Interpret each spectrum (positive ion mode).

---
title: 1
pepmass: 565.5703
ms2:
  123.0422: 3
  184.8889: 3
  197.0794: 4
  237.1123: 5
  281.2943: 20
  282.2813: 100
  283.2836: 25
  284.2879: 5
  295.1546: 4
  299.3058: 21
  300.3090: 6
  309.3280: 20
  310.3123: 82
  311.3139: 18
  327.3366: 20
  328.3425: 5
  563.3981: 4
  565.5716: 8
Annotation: [M+H]+ of C36H72N2O2; probably N-[2-(hexadecanoylamino)ethyl]octadecanamide, CCCCCCCCCCCCCCCCCC(=O)NCCNC(=O)CCCCCCCCCCCCCCC or a near isomer. Eluted at 9.3 min.
Fragment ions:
281.2943 C18H37N2+
282.2813 C18H36NO+
299.3058 C18H39N2O+
309.3280 C20H41N2+
310.3123 C20H40NO+
327.3366 C20H43N2O+
Chance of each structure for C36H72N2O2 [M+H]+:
N-[2-(hexadecanoylamino)ethyl]octadecanamide, CCCCCCCCCCCCCCCCCC(=O)NCCNC(=O)CCCCCCCCCCCCCCC (72%)
something else (28%)

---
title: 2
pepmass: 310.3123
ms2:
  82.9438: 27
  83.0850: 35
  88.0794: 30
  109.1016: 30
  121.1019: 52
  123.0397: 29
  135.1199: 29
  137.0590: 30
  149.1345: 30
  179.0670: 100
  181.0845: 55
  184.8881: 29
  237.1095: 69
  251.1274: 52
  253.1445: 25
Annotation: Tentative composition C20H40NO+. A better scan would help confirm this. Much of the strong signal is not assigned to this ion. Eluted at 9.2 min.

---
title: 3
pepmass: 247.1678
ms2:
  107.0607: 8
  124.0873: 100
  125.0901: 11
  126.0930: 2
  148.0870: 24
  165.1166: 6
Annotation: Tentative composition C12H19N6+. Eluted at 9.5 min.
Fragment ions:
107.0607 C6H7N2+
124.0873 C6H10N3+
148.0870 C8H10N3+ loss of C4H9N3

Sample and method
Species: Ceratotherium simum simum
Acquired on: maXis
Preparation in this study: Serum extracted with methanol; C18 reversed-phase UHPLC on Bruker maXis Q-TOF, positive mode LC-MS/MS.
Treatment: digested
Material: serum
Extract: methanol
Study: SD Zoo - Rhino serum - 2020
